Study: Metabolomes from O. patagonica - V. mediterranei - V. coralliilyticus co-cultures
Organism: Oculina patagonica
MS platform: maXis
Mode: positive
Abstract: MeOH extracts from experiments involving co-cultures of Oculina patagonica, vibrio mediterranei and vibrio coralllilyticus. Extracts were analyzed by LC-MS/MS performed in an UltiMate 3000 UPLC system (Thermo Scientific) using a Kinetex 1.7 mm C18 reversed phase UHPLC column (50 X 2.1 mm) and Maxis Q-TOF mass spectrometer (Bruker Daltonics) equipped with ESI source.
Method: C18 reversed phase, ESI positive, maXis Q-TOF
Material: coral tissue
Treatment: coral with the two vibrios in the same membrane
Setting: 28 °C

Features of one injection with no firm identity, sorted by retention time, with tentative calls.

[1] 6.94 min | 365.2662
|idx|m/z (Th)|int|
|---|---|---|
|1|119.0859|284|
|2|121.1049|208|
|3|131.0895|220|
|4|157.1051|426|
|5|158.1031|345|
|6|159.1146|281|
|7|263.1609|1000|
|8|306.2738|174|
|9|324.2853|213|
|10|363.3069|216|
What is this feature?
Small ions: 119.0859 C9H11+.

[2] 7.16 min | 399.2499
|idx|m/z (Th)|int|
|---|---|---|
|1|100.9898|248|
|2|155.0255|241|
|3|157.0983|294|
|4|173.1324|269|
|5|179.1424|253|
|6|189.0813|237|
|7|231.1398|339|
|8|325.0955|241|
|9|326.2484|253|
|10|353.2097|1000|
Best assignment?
Tentative composition C23H36NaO4+. Much of the strong signal is not assigned to this ion.

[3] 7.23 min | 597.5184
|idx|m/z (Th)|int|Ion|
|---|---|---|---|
|1|115.0860|1000|C5H11N2O+|
|2|116.0729|198||
|3|159.0770|210|C6H11N2O3+|
|4|292.2874|182||
|5|319.2745|186|C20H35N2O+|
|6|337.2873|470|C20H37N2O2+|
|7|338.2681|223|C20H36NO3+|
|8|355.2934|513|C20H39N2O3+|
|9|357.3174|173||
|10|597.5250|273|C35H69N2O5+ (precursor)|
Annotation?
Likely CCCCCCCCCCCCCCC(=O)OC(CCCCCCC)CCCCCCC(=O)NC(CCCN)C(=O)O or a close isomer (C35H68N2O5, [M+H]+). Class: Carboxylic acids and derivatives. Confidence 0.75.
Candidates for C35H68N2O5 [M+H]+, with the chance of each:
- CCCCCCCCCCCCCCC(=O)OC(CCCCCCC)CCCCCCC(=O)NC(CCCN)C(=O)O, p=0.18
- 5-amino-2-(9-undecanoyloxynonadecanoylamino)pentanoic acid, CCCCCCCCCCC(=O)OC(CCCCCCCCCC)CCCCCCCC(=O)NC(CCCN)C(=O)O, p=0.08
- 5-amino-2-(9-decanoyloxyicosanoylamino)pentanoic acid, CCCCCCCCCCCC(CCCCCCCC(=O)NC(CCCN)C(=O)O)OC(=O)CCCCCCCCC, p=0.06
- 5-amino-2-(9-dodecanoyloxyoctadecanoylamino)pentanoic acid, CCCCCCCCCCCC(=O)OC(CCCCCCCCC)CCCCCCCC(=O)NC(CCCN)C(=O)O, p=0.04
- CCCCCCCCCCCCC(=O)OC(CCCCCCCC)CCCCCCCC(=O)NC(CCCN)C(=O)O, p=0.04
- something else, p=0.60

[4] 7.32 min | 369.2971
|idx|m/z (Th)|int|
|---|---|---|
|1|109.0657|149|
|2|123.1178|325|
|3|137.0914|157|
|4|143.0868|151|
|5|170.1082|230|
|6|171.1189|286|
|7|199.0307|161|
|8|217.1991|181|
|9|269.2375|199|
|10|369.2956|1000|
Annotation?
Small ions: 143.0868 C11H11+, 123.1178 C9H15+, 109.0657 C7H9O+.

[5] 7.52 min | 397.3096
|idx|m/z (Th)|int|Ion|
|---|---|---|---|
|1|129.0714|77||
|2|155.0099|147||
|3|157.0977|76||
|4|171.1142|102||
|5|173.0956|658|C12H13O+|
|6|175.1077|128||
|7|177.1294|91||
|8|191.1061|1000|C12H15O2+|
|9|192.1125|81||
|10|197.1388|66||
Which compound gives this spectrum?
C27H41O2+; most likely C27H40O2 as [M+H]+. No structure assigned. Confidence 0.72.

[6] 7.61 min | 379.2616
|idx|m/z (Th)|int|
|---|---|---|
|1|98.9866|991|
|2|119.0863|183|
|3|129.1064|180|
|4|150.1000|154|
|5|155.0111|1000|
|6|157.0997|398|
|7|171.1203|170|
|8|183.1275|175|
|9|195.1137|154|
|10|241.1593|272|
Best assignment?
Small ions: 119.0863 C9H11+.

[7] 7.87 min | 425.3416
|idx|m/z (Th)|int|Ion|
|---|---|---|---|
|1|105.0703|140|C8H9+|
|2|145.0999|172||
|3|159.1173|189|C12H15+|
|4|161.1334|136|C12H17+|
|5|173.0971|855|C12H13O+|
|6|174.0994|188||
|7|175.1126|181|C12H15O+|
|8|191.1075|1000|C12H15O2+|
|9|192.1092|147||
|10|407.3267|114||
Best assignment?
C29H45O2+; most likely C29H44O2 as [M+H]+. No structure assigned. Class: Steroids and steroid derivatives. Confidence 0.82.

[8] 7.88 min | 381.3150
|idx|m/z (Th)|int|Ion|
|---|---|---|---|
|1|109.1022|328|C8H13+|
|2|111.1151|358||
|3|155.0101|335||
|4|185.1330|338|C14H17+ (loss of C13H24O)|
|5|199.1506|395||
|6|211.1504|1000||
|7|213.1641|585|C16H21+ (loss of C11H20O)|
|8|237.1652|420|C18H21+ (loss of C9H20O)|
|9|251.1792|676|C19H23+ (loss of C8H18O)|
|10|253.1933|408|C19H25+ (loss of C8H16O)|
What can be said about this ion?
Tentative composition C27H41O+. Confidence 0.87.
Candidates, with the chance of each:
- Calcitriol, C=C1C(=CC=C2CCCC3(C)C2CCC3C(C)CCCC(C)(C)O)CC(O)CC1O as [M+H-2H2O]+, p=0.24
- CC(C=CC1CC1C)C1CCC2C3=CC=C4CC(O)CCC4(C)C3CCC21C as [M+H]+, p=0.07
- CC(=CC=CC(C)C1CCC2C3=CC=C4CCCCC4(C)C3CCC21C)CO as [M+H]+, p=0.06
- CC(CO)CC=CC(C)C1CCC2C3=CC=C4CCCCC4(C)C3=CCC21C as [M+H]+, p=0.05
- something else, p=0.58
